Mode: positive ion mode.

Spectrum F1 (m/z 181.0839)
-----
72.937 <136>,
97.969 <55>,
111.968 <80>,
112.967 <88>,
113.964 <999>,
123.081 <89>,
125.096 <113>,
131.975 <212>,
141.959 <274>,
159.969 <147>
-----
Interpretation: Reads as inorganic or metal-containing ion. tR 2.5 min.

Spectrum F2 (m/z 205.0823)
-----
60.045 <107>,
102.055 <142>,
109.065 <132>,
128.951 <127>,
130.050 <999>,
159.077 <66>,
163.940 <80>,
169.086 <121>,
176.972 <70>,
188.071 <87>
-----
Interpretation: Best ion formula, uncertain: C7H13N2O5+. This spectrum alone may not be enough to confirm it. tR 2.6 min.
Possible structures for C7H12N2O5 [M+H]+ (probability): O=CN(CCNCC(=O)O)CC(=O)O (in silico), p=11% | glycyl-glutamate, NCC(=O)NC(CCC(=O)O)C(=O)O, p=6% | something else, p=83%
Annotated peaks: 159.077: C6H11N2O3+ loss of CH2O2 | 130.050: C5H8NO3+ loss of C2H5NO2 | 102.055: C4H8NO2+ | 60.045: C2H6NO+

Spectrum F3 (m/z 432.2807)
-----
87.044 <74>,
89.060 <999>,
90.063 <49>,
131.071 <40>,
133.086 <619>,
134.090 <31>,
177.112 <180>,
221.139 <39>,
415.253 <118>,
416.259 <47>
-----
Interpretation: [M+NH4]+ of C18H38O10, probably Nonaethylene glycol, OCCOCCOCCOCCOCCOCCOCCOCCOCCO. tR 2.5 min.
Possible structures for C18H38O10 [M+NH4]+ (probability): Nonaethylene glycol, OCCOCCOCCOCCOCCOCCOCCOCCOCCO, p=87% | something else, p=13%
Annotated peaks: 415.253: C18H39O10+ loss of NH3 | 177.112: C8H17O4+ | 133.086: C6H13O3+ | 89.060: C4H9O2+ | 87.044: C4H7O2+

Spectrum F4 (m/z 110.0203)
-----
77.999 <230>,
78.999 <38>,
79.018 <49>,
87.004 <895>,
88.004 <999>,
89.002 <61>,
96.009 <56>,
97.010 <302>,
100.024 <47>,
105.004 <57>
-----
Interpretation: Likely magnesium adduct ion: MgC2H4N3O+. tR 2.5 min.

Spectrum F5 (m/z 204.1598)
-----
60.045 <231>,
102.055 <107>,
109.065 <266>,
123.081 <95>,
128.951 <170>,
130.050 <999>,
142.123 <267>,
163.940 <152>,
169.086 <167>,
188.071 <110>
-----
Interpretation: Best ion formula, uncertain: C10H22NO3+. A better scan would help confirm this. Much of the strong signal is not assigned to this ion. tR 2.5 min.

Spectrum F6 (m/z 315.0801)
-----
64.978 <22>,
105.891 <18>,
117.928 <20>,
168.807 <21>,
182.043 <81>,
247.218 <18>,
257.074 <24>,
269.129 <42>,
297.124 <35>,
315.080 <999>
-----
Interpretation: Tentatively EDTA, O=C(O)CN(CCN(CC(=O)O)CC(=O)O)CC(=O)O (C10H16N2O8, [M+Na]+). tR 2.6 min.

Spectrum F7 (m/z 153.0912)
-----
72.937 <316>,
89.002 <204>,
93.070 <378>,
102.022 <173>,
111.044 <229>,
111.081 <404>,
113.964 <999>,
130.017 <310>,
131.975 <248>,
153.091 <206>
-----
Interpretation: Ion formula C9H13O2+; adduct and structure open. A better scan would help confirm this. Much of the strong signal is not assigned to this ion. tR 2.5 min.

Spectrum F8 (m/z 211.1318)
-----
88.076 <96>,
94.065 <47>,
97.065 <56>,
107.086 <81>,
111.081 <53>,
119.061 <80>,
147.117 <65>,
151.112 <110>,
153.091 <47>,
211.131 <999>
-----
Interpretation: Mass differences fit C2H4O2 to 151.112, CH2O2 + H2O to 147.117. Fragments with one fitting formula: 151.112 C10H15O+, 147.117 C11H15+, 111.081 C7H11O+, 107.086 C8H11+, 97.065 C6H9O+, 88.076 C4H10NO+. tR 2.6 min.

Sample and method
Species: Homo sapiens
Instrument: Q Exactive
Study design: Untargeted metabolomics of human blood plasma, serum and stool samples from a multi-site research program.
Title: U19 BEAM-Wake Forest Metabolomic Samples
Tags: Serum, Plasma, Fecal
